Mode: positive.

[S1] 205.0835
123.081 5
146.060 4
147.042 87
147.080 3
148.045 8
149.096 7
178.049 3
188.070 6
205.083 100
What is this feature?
Tentative composition C10H14NaO3+. RT 84 s.
Peaks:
- m/z 123.081 C8H11O+
- m/z 147.042 C7H8NaO2+
- m/z 205.083 precursor

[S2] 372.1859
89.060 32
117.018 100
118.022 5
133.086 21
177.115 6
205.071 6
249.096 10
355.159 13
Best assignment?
C14H30NO10+; most likely C14H26O10 as [M+NH4]+. No structure assigned. RT 85 s.
Peaks:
- m/z 89.060 C4H9O2+
- m/z 117.018 C4H5O4+
- m/z 355.159 C14H27O10+
Possible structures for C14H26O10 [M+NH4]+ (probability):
- 0.22 O=C(O)C(=O)OCCOCCOCCOCCOCCOCCO (in silico)
- 0.78 none of these

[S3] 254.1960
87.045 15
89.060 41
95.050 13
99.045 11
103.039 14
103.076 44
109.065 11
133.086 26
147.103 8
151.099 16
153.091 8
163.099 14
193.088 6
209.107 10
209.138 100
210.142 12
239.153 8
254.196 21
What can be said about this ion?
C11H28NO5+; most likely C11H24O5 as [M+NH4]+. No structure assigned. RT 86 s.
Peaks:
- m/z 87.045 C4H7O2+
- m/z 89.060 C4H9O2+
- m/z 95.050 C6H7O+
- m/z 103.039 C4H7O3+
- m/z 103.076 C5H11O2+
- m/z 109.065 C7H9O+
- m/z 209.138 C9H21O5+
- m/z 254.196 precursor

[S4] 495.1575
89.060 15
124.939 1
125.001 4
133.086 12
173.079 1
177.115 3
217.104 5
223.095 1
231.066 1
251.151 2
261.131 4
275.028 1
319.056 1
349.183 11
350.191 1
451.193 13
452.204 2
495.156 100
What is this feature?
By mass alone: 89.060 C4H9O2+. RT 92 s.

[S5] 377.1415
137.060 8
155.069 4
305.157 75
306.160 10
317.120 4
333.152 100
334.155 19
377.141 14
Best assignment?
C14H26NaO10+; most likely C14H26O10 as [M+Na]+. No structure assigned. This ion alone may not settle the call. RT 85 s.
Peaks:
- m/z 137.060 C8H9O2+
- m/z 305.157 C12H26NaO7+
- m/z 333.152 C13H26NaO8+
- m/z 377.141 precursor

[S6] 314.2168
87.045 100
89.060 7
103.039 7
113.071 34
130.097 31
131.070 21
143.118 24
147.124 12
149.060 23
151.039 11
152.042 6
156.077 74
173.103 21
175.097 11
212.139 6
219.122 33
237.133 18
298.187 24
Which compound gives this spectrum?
Tentative composition C13H32NO7+. The call may need more than this one scan. RT 83 s.
Peaks:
- m/z 87.045 C4H7O2+
- m/z 89.060 C4H9O2+
- m/z 103.039 C4H7O3+
- m/z 131.070 C6H11O3+
- m/z 149.060 C9H9O2+
- m/z 219.122 C10H19O5+
- m/z 237.133 C10H21O6+
- m/z 298.187 C12H28NO7+

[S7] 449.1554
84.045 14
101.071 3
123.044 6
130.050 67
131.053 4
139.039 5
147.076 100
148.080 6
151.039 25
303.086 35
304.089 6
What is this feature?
C21H25N2O9+; most likely C21H24N2O9 as [M+H]+. No structure assigned. RT 81 s.
Peaks:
- m/z 84.045 C4H6NO+
- m/z 123.044 C7H7O2+
- m/z 130.050 C5H8NO3+
- m/z 139.039 C7H7O3+
- m/z 147.076 C5H11N2O3+
- m/z 151.039 C8H7O3+
- m/z 303.086 C16H15O6+
Possible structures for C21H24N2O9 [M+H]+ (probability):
- 0.15 NC(=O)CCC(NCc1c(O)cc(O)c2c1OC(c1ccc(O)c(O)c1)C(O)C2)C(=O)O (in silico)
- 0.85 none of these

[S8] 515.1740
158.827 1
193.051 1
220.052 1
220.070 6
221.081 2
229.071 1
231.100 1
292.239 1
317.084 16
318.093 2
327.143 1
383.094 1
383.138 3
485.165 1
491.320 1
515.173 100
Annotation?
C21H32NaO13+; most likely C21H32O13 as [M+Na]+. No structure assigned. Class: Organooxygen compounds. RT 87 s.
Peaks:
- m/z 220.070 C10H13NaO4+•
- m/z 221.081 C12H13O4+
- m/z 229.071 C10H13O6+
- m/z 231.100 C12H16NaO3+
- m/z 317.084 C11H18NaO9+
- m/z 485.165 C20H30NaO12+
- m/z 515.173 precursor

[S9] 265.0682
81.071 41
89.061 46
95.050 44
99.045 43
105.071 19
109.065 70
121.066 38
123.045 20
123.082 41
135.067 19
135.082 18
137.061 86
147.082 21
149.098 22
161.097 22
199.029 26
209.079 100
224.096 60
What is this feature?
By mass alone: 135.067 C6H7N4+, 109.065 C7H9O+, 105.071 C8H9+. RT 81 s.

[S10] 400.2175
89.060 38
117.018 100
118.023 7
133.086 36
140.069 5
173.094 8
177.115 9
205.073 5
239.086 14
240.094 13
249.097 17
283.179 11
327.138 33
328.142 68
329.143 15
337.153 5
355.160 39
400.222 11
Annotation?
C16H34NO10+; most likely C16H30O10 as [M+NH4]+. No structure assigned. RT 84 s.
Peaks:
- m/z 89.060 C4H9O2+
- m/z 117.018 C4H5O4+
- m/z 355.160 C14H27O10+
- m/z 400.222 precursor
Possible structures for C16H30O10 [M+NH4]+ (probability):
- 0.09 CCOCCOCCOCCOC(=O)C(=O)OCCOCCOCCO (in silico)
- 0.04 CCOC(=O)C(=O)OCCOCCOCCOCCOCCOCCO (in silico)
- 0.04 CCOCCOCCOCCOCCOCCOCCOC(=O)C(=O)O (in silico)
- 0.83 none of these

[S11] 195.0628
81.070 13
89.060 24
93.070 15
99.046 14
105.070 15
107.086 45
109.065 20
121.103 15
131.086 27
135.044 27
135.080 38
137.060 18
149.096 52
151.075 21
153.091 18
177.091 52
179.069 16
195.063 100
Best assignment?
Tentative composition C8H12NaO4+. A better scan would help confirm this. RT 88 s.

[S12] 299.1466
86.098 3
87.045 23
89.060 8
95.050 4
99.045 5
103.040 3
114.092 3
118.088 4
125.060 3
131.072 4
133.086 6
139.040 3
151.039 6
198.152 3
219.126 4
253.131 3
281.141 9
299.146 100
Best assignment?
By mass alone: 89.060 C4H9O2+, 87.045 C4H7O2+. RT 82 s.

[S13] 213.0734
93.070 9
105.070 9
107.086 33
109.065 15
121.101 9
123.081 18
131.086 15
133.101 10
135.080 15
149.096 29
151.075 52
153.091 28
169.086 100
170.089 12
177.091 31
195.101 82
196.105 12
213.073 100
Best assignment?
Tentative composition C8H14NaO5+. This ion alone may not settle the call. Some main peaks are unassigned, so the spectrum may be mixed. RT 87 s.

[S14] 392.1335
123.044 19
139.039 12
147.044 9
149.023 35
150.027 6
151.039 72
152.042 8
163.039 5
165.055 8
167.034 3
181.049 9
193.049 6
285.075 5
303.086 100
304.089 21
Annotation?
C19H22NO8+; most likely C19H18O8 as [M+NH4]+. No structure assigned. RT 93 s.
Peaks:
- m/z 123.044 C7H7O2+
- m/z 139.039 C7H7O3+
- m/z 147.044 C9H7O2+
- m/z 149.023 C8H5O3+
- m/z 151.039 C8H7O3+
- m/z 163.039 C9H7O3+
- m/z 165.055 C9H9O3+
- m/z 181.049 C9H9O4+
- m/z 193.049 C10H9O4+
- m/z 285.075 C16H13O5+
- m/z 303.086 C16H15O6+

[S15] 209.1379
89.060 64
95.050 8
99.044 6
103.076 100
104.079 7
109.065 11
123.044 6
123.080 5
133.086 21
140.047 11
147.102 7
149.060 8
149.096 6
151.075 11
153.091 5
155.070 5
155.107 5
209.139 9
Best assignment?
Tentatively COCCOCCOCCOCCO (C9H20O5, [M+H]+). RT 84 s.
Peaks:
- m/z 89.060 C4H9O2+
- m/z 95.050 C6H7O+
- m/z 99.044 C5H7O2+
- m/z 103.076 C5H11O2+
- m/z 109.065 C7H9O+
- m/z 123.080 C8H11O+
- m/z 147.102 C7H15O3+
- m/z 155.107 C9H15O2+
- m/z 209.139 precursor
Possible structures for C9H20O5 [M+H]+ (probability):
- 0.54 COCCOCCOCCOCCO
- 0.46 none of these

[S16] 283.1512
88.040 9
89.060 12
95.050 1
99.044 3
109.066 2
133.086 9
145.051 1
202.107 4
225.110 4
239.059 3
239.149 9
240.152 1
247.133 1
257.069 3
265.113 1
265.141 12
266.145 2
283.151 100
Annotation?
C13H24NaO5+; most likely C13H24O5 as [M+Na]+. No structure assigned. A better scan would help confirm this. RT 91 s.
Peaks:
- m/z 89.060 C4H9O2+
- m/z 99.044 C5H7O2+
- m/z 225.110 C10H18NaO4+
- m/z 265.141 C13H22NaO4+
- m/z 283.151 precursor

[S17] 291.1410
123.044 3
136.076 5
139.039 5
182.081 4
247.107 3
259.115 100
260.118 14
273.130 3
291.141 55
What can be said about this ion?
Tentative composition C11H24NaO7+. This ion alone may not settle the call. RT 83 s.
Peaks:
- m/z 139.039 C7H7O3+
- m/z 259.115 C10H20NaO6+
- m/z 291.141 precursor

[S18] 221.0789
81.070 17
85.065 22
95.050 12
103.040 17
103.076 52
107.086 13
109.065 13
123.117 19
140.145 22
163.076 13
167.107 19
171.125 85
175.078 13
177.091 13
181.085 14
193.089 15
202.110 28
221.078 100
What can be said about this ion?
Ion formula C10H14NaO4+; adduct and structure open. This ion alone may not settle the call. RT 89 s.

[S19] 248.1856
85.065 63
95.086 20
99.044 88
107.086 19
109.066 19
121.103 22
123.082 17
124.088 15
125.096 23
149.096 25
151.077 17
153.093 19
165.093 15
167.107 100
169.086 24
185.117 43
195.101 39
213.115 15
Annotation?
C12H26NO4+; most likely C12H22O4 as [M+NH4]+. No structure assigned. RT 87 s.
Peaks:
- m/z 85.065 C5H9O+
- m/z 95.086 C7H11+
- m/z 99.044 C5H7O2+
- m/z 107.086 C8H11+
- m/z 125.096 C8H13O+
- m/z 149.096 C10H13O+
- m/z 167.107 C10H15O2+
- m/z 185.117 C10H17O3+

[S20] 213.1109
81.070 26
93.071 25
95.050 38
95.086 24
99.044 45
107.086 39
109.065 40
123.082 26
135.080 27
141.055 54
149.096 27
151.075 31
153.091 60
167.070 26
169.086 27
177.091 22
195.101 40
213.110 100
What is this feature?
Losses from the precursor: H2O to 195.101, C2H6O to 167.070, C2H4O2 to 153.091, CH2O2 + H2O to 149.096. By mass alone: 149.096 C10H13O+, 141.055 C7H9O3+, 135.080 C9H11O+, 109.065 C7H9O+, 107.086 C8H11+, 99.044 C5H7O2+, 95.086 C7H11+, 95.050 C6H7O+, 81.070 C6H9+. RT 94 s.

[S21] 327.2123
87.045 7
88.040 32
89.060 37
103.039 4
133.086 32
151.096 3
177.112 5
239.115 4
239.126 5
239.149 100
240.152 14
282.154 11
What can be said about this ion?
C13H31N2O7+; most likely C13H27NO7 as [M+NH4]+. No structure assigned. RT 91 s.
Peaks:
- m/z 87.045 C4H7O2+
- m/z 88.040 C3H6NO2+
- m/z 89.060 C4H9O2+
- m/z 103.039 C4H7O3+
- m/z 177.112 C8H17O4+
- m/z 239.149 C10H23O6+
- m/z 282.154 C11H24NO7+

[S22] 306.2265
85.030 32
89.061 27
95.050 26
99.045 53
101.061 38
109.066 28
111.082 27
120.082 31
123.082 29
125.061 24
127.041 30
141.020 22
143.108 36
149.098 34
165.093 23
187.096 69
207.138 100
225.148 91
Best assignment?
Tentative composition C15H32NO5+. The call may need more than this one scan. RT 94 s.

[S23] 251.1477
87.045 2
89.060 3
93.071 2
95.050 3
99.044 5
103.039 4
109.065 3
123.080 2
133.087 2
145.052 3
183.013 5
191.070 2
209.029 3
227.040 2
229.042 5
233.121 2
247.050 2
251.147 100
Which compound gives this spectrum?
By mass alone: 123.080 C8H11O+, 109.065 C7H9O+, 103.039 C4H7O3+, 95.050 C6H7O+, 89.060 C4H9O2+. RT 89 s.

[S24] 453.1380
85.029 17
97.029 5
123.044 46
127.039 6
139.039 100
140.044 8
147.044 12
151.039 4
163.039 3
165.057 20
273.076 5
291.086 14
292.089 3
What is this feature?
[M+H]+ of C21H24O11; a weak lead is Catechin 7-O-glucopyranoside, OCC1OC(Oc2cc(O)c3c(c2)OC(c2ccc(O)c(O)c2)C(O)C3)C(O)C(O)C1O or something close to it. RT 85 s.
Peaks:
- m/z 85.029 C4H5O2+
- m/z 97.029 C5H5O2+
- m/z 123.044 C7H7O2+
- m/z 127.039 C6H7O3+
- m/z 139.039 C7H7O3+
- m/z 147.044 C9H7O2+
- m/z 151.039 C8H7O3+
- m/z 273.076 C15H13O5+
- m/z 291.086 C15H15O6+
Possible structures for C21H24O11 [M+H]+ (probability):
- 0.50 Catechin 7-O-glucopyranoside, OCC1OC(Oc2cc(O)c3c(c2)OC(c2ccc(O)c(O)c2)C(O)C3)C(O)C(O)C1O
- 0.17 Catechin-5-O-glucoside, OCC1OC(Oc2cc(O)cc3c2CC(O)C(c2ccc(O)c(O)c2)O3)C(O)C(O)C1O
- 0.07 Catechin 4'-O-glucopyranoside, OCC1OC(Oc2ccc(C3Oc4cc(O)cc(O)c4CC3O)cc2O)C(O)C(O)C1O
- 0.05 Catechin 3'-glucoside, OCC1OC(Oc2cc(C3Oc4cc(O)cc(O)c4CC3O)ccc2O)C(O)C(O)C1O
- 0.21 none of these

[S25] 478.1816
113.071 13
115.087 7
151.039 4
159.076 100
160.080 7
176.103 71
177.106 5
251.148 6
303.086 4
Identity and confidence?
Candidate ion formulas, none certain: C22H28N3O9+, score 0.53. The first would be C22H27N3O9 as [M+H]+. Under C22H28N3O9+: fragments: 176.103 C6H14N3O3+, 159.076 C6H11N2O3+, 151.039 C8H7O3+, 115.087 C5H11N2O+, 113.071 C5H9N2O+. RT 86 s.

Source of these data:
Sample origin: Homo sapiens
Mass spectrometer: Q Exactive
Study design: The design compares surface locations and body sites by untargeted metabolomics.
Preparation in this study: Swab extracts analysed by LC-MS/MS on a Q Exactive.
Sample: material: skin swab; area: right
Data set: MS Human habitat Group 3
Tags: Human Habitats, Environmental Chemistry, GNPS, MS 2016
